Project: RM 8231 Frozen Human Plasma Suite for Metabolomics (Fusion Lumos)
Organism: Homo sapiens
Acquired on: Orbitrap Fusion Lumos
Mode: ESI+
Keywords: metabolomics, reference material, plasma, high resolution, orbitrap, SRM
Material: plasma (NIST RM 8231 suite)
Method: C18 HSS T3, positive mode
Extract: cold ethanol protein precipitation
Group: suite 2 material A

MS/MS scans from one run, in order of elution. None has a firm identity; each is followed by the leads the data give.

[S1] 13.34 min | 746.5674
peak_mz:184.0725, h:100, ann:C5H15NO4P+
peak_mz:146.9809, h:75
peak_mz:185.0758, h:27
peak_mz:624.5051, h:14, ann:C37H71NO4P+
peak_mz:86.0957, h:12, ann:C5H12N+
peak_mz:186.0770, h:10
peak_mz:124.9989, h:8, ann:C2H6O4P+
peak_mz:67.0536, h:8, ann:C5H7+
peak_mz:81.0691, h:7, ann:C6H9+
peak_mz:95.0848, h:6, ann:C7H11+
peak_mz:602.5234, h:6, ann:C35H73NO4P+
peak_mz:147.9842, h:5
peak_mz:83.0848, h:4
peak_mz:69.0692, h:4
peak_mz:93.0692, h:3
peak_mz:109.1002, h:3
peak_mz:60.0803, h:3
Result: C41H81NO8P+; most likely C41H80NO8P as [M+H]+. No structure assigned. Confidence 0.97.

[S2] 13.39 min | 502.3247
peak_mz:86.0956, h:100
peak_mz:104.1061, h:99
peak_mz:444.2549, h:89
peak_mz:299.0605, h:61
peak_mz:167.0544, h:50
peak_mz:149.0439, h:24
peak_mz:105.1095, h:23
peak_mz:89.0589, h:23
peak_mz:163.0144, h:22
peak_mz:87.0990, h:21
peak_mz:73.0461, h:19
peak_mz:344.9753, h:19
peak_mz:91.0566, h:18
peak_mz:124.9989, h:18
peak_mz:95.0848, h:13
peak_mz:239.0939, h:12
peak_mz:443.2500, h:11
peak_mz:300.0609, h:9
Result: C24H50NNaO6P+; most likely C24H50NO6P as [M+Na]+. No structure assigned.

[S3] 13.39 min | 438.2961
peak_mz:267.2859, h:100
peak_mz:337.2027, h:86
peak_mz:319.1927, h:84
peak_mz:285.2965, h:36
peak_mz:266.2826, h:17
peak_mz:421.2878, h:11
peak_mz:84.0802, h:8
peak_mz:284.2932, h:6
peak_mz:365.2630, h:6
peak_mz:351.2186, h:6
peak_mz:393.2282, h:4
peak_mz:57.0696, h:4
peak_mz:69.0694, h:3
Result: Composition C21H45NO6P+; not identified further. A better scan would help confirm this.

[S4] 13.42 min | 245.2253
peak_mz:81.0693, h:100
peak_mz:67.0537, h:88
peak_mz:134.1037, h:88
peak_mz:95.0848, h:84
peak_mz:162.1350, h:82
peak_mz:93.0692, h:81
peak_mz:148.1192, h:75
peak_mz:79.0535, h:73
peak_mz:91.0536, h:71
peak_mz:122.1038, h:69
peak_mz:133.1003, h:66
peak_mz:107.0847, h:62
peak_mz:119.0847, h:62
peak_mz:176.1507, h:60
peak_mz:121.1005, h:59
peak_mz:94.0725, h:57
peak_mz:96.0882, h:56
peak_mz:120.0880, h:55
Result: Fragments with one fitting formula: 133.1003 C10H13+, 121.1005 C9H13+, 119.0847 C9H11+, 107.0847 C8H11+, 95.0848 C7H11+, 93.0692 C7H9+, 91.0536 C7H7+, 81.0693 C6H9+, 79.0535 C6H7+, 67.0537 C5H7+.

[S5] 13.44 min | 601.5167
peak_mz:81.0690, h:100, ann:C6H9+
peak_mz:95.0846, h:91, ann:C7H11+
peak_mz:67.0535, h:82, ann:C5H7+
peak_mz:69.0692, h:60, ann:C5H9+
peak_mz:83.0846, h:45, ann:C6H11+
peak_mz:109.1001, h:41, ann:C8H13+
peak_mz:55.0537, h:38, ann:C4H7+
peak_mz:93.0689, h:31, ann:C7H9+
peak_mz:121.1001, h:30, ann:C9H13+
peak_mz:97.1002, h:29, ann:C7H13+
peak_mz:135.1157, h:23, ann:C10H15+
peak_mz:79.0534, h:23, ann:C6H7+
peak_mz:107.0845, h:22, ann:C8H11+
peak_mz:123.1158, h:21, ann:C9H15+
peak_mz:96.0879, h:19
peak_mz:82.0724, h:18
peak_mz:57.0693, h:17, ann:C4H9+
peak_mz:68.0569, h:13
Result: C39H69O4+; most likely C39H70O5 as [M+H-H2O]+. No structure assigned. Confidence 0.90.

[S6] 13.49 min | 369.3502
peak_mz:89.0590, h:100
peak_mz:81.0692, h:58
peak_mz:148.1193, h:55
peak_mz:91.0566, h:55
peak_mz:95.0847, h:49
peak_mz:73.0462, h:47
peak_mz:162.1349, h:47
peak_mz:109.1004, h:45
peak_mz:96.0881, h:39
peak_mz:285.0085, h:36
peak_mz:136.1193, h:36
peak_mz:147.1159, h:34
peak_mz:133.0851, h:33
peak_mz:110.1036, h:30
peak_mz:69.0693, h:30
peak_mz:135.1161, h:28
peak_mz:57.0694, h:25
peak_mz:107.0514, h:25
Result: Composition C27H45+; not identified further. A better scan would help confirm this. Much of the strong signal is not assigned to this ion.

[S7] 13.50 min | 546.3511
peak_mz:146.9808, h:100, ann:C2H5NaO4P+
peak_mz:342.3067, h:36
peak_mz:86.0957, h:29, ann:C5H12N+
peak_mz:488.2804, h:28
peak_mz:57.0695, h:12, ann:C4H9+
peak_mz:341.3036, h:11, ann:C21H41O3+
peak_mz:71.0850, h:10, ann:C5H11+
peak_mz:147.9843, h:9
peak_mz:87.0991, h:7
peak_mz:85.1005, h:6, ann:C6H13+
peak_mz:95.0848, h:5, ann:C7H11+
peak_mz:104.1062, h:5, ann:C5H14NO+
peak_mz:184.0723, h:4
peak_mz:487.2769, h:4
peak_mz:81.0693, h:4
peak_mz:57.0331, h:3
Result: C26H54NNaO7P+; most likely C26H54NO7P as [M+Na]+. No structure assigned. Likely class: Glycerophospholipids. Confidence 0.96.

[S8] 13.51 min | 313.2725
peak_mz:57.0693, h:100, ann:C4H9+
peak_mz:71.0848, h:53, ann:C5H11+
peak_mz:57.0330, h:37, ann:C3H5O+
peak_mz:85.1003, h:26, ann:C6H13+
peak_mz:58.0727, h:25
peak_mz:95.0846, h:22, ann:C7H11+
peak_mz:72.0882, h:18
peak_mz:81.0691, h:16, ann:C6H9+
peak_mz:83.0847, h:14, ann:C6H11+
peak_mz:96.0880, h:12
peak_mz:86.1037, h:12
peak_mz:69.0692, h:12, ann:C5H9+
peak_mz:67.0536, h:11, ann:C5H7+
peak_mz:55.0537, h:11, ann:C4H7+
peak_mz:109.1002, h:9, ann:C8H13+
peak_mz:58.0363, h:7
peak_mz:82.0724, h:7
peak_mz:110.1035, h:7
Result: Tentatively the lipid MG 16:0 (C19H38O4, [M+H-H2O]+). Confidence 0.50.

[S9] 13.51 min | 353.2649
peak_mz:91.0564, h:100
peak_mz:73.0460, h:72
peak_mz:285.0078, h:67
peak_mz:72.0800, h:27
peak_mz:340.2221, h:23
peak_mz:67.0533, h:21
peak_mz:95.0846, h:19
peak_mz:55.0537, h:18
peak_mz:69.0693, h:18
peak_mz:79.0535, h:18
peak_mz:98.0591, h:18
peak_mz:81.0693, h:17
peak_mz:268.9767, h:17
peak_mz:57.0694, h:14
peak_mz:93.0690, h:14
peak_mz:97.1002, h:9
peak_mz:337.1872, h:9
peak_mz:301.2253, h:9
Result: Likely siloxane background ion. A better scan would help confirm this. Confidence 0.93.

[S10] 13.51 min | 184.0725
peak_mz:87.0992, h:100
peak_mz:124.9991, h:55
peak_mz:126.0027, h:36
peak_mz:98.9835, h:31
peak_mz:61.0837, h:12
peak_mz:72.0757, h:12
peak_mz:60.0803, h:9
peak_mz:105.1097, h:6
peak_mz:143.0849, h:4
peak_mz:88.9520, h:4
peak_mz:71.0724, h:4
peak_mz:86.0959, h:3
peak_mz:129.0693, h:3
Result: Composition C5H15NO4P+; not identified further. May be an in-source fragment. Much of the strong signal is not assigned to this ion.

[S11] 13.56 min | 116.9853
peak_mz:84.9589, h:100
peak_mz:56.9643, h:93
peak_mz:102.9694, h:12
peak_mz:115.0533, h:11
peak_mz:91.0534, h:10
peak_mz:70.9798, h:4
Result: Likely inorganic or metal-containing ion. Confidence 0.80.

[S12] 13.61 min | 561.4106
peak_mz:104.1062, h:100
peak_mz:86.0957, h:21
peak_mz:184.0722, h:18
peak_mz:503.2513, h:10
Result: Fragments with one fitting formula: 104.1062 C5H14NO+, 86.0957 C5H12N+.

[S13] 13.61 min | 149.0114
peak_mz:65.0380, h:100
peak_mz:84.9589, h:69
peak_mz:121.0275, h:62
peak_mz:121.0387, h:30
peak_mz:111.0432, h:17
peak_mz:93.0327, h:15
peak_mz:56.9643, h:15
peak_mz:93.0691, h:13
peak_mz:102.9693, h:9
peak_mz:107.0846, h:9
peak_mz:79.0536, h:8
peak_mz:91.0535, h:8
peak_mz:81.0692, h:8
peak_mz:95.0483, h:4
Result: Likely calcium adduct ion: CaC3H9O4+. A better scan would help confirm this. Confidence 0.94.

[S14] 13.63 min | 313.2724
peak_mz:57.0694, h:100, ann:C4H9+
peak_mz:71.0849, h:62, ann:C5H11+
peak_mz:58.0727, h:36
peak_mz:57.0330, h:35, ann:C3H5O+
peak_mz:72.0882, h:27
peak_mz:85.1004, h:27, ann:C6H13+
peak_mz:95.0848, h:23, ann:C7H11+
peak_mz:86.1038, h:18
peak_mz:96.0883, h:15
peak_mz:69.0692, h:14, ann:C5H9+
peak_mz:81.0692, h:13, ann:C6H9+
peak_mz:83.0847, h:12, ann:C6H11+
peak_mz:58.0364, h:11
peak_mz:67.0536, h:11, ann:C5H7+
peak_mz:82.0723, h:9
peak_mz:55.0538, h:9, ann:C4H7+
peak_mz:109.1002, h:8, ann:C8H13+
peak_mz:70.0726, h:8
Result: Likely the lipid MG 16:0 (C19H38O4, [M+H-H2O]+). Confidence 0.89.

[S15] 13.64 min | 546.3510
peak_mz:104.1059, h:100, ann:C5H14NO+
peak_mz:489.2825, h:55
peak_mz:105.1093, h:29
peak_mz:146.9804, h:20, ann:C2H5NaO4P+
peak_mz:86.0955, h:19, ann:C5H12N+
peak_mz:343.3094, h:12
peak_mz:488.2805, h:9
peak_mz:148.9849, h:6
peak_mz:106.1107, h:5
peak_mz:87.0990, h:4
peak_mz:57.0693, h:4
Result: Likely the lipid LPC 18:0 (C26H54NO7P, [M+Na]+). Confidence 0.89.

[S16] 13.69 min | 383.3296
peak_mz:383.3298, h:100, ann:precursor
peak_mz:81.0694, h:22, ann:C6H9+
peak_mz:247.2411, h:19, ann:C18H31+
peak_mz:95.0849, h:19, ann:C7H11+
peak_mz:161.0954, h:12, ann:C11H13O+
peak_mz:175.1110, h:11, ann:C12H15O+
peak_mz:135.1162, h:10, ann:C10H15+
peak_mz:109.1005, h:10, ann:C8H13+
peak_mz:163.1473, h:8, ann:C12H19+
peak_mz:107.0848, h:7, ann:C8H11+
peak_mz:57.0696, h:7, ann:C4H9+
peak_mz:83.0850, h:7, ann:C6H11+
peak_mz:97.0642, h:7, ann:C6H9O+
peak_mz:149.1317, h:7, ann:C11H17+
peak_mz:121.1005, h:6, ann:C9H13+
peak_mz:69.0694, h:6, ann:C5H9+
peak_mz:93.0693, h:6, ann:C7H9+
peak_mz:71.0850, h:6, ann:C5H11+
Result: C27H43O+; most likely C27H42O as [M+H]+. No structure assigned. Likely class: Steroids and steroid derivatives. Confidence 0.82.
Structure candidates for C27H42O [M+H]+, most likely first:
- 3,5-cholestadien-7-one, CC(C)CCCC(C)C1CCC2C3C(=O)C=C4C=CCCC4(C)C3CCC12C (0.20)
- CC(C)CCCC(C)C1CCC2C3=CC=C4CC(=O)CCC4(C)C3CCC21C (0.18)
- something else (0.62)

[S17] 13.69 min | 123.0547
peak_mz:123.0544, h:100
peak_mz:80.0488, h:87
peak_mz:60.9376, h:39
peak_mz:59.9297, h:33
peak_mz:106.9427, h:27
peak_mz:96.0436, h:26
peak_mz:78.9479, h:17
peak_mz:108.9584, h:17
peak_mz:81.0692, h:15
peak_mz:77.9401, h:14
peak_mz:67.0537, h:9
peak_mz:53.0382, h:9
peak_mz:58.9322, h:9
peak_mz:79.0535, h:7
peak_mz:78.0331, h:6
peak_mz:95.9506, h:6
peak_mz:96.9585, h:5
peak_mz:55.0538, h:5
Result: [M+H]+ of C6H6N2O: Nicotinamide, NC(=O)c1cccnc1.

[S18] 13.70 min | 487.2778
peak_mz:487.2772, h:100, ann:precursor
peak_mz:146.9807, h:73, ann:C2H5NaO4P+
peak_mz:341.3039, h:35
peak_mz:71.0849, h:12, ann:C5H11+
peak_mz:57.0694, h:11, ann:C4H9+
peak_mz:95.0849, h:7, ann:C7H11+
peak_mz:443.2480, h:5
peak_mz:69.0693, h:5, ann:C5H9+
peak_mz:448.8980, h:5
peak_mz:85.1008, h:5, ann:C6H13+
peak_mz:83.0851, h:4, ann:C6H11+
peak_mz:100.0244, h:4
peak_mz:124.0628, h:4
peak_mz:55.9206, h:4
peak_mz:55.9547, h:4
Result: C23H45NaO7P+; most likely C23H45O7P as [M+Na]+. No structure assigned. Confidence 0.86.
Structure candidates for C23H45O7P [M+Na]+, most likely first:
- CCCCCCCCCCCCCCCCCC(=O)OCC(O)COP1(=O)OCCO1 (in silico) (0.19)
- something else (0.81)

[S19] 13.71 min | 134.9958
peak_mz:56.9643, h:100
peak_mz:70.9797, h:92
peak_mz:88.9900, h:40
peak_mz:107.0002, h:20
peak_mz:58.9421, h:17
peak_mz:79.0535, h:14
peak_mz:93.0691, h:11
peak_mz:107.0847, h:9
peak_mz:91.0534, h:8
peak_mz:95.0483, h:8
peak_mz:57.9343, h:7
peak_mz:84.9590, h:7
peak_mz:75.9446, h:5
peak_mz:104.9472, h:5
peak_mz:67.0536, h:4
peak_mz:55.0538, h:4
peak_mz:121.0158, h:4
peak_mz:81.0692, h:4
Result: Likely calcium adduct ion: CaC2H7O4+. Confidence 0.93.

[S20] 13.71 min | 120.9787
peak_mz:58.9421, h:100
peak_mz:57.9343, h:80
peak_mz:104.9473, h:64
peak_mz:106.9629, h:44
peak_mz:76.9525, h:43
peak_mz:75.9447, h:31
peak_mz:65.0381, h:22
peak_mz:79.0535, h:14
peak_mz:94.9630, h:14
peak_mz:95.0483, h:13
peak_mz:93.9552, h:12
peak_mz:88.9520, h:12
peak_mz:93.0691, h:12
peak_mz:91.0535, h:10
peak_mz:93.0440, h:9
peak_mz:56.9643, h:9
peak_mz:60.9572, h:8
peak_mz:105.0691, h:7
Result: Likely inorganic or metal-containing ion. Confidence 0.80.

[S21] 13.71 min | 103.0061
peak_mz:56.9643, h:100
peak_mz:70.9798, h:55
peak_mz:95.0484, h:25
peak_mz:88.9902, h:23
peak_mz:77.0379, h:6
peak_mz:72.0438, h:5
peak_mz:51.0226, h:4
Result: Likely calcium adduct ion: CaC2H7O2+. Confidence 0.65.

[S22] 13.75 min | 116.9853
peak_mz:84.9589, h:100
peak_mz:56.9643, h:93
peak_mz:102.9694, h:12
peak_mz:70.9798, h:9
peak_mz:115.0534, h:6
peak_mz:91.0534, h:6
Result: Likely inorganic or metal-containing ion. Confidence 0.80.

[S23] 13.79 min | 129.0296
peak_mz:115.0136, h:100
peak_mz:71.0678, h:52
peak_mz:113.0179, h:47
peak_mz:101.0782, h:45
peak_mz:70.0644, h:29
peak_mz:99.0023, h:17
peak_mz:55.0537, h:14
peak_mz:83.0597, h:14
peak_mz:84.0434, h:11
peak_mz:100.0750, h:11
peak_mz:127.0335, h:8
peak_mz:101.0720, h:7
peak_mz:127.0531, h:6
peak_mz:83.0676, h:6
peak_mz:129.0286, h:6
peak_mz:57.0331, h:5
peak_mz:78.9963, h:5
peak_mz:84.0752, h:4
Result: Likely magnesium adduct ion: MgC6H5N2+. Confidence 0.91.

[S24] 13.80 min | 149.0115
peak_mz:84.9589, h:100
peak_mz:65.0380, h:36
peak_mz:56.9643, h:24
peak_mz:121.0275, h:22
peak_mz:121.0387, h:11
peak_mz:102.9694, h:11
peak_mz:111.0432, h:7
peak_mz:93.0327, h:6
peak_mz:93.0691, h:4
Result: Likely calcium adduct ion: CaC3H9O4+. A better scan would help confirm this. Confidence 0.94.

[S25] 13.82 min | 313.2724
peak_mz:57.0694, h:100, ann:C4H9+
peak_mz:71.0849, h:59, ann:C5H11+
peak_mz:57.0330, h:33, ann:C3H5O+
peak_mz:85.1004, h:25, ann:C6H13+
peak_mz:58.0728, h:22
peak_mz:95.0847, h:22, ann:C7H11+
peak_mz:72.0883, h:20
peak_mz:81.0692, h:14, ann:C6H9+
peak_mz:300.0609, h:13
peak_mz:83.0848, h:12, ann:C6H11+
peak_mz:96.0881, h:12
peak_mz:69.0693, h:12, ann:C5H9+
peak_mz:86.1038, h:10
peak_mz:55.0538, h:10, ann:C4H7+
peak_mz:109.1002, h:10, ann:C8H13+
peak_mz:67.0537, h:9, ann:C5H7+
peak_mz:58.0364, h:6
peak_mz:258.2487, h:6
Result: Tentatively the lipid MG 16:0 (C19H38O4, [M+H-H2O]+). Confidence 0.50.
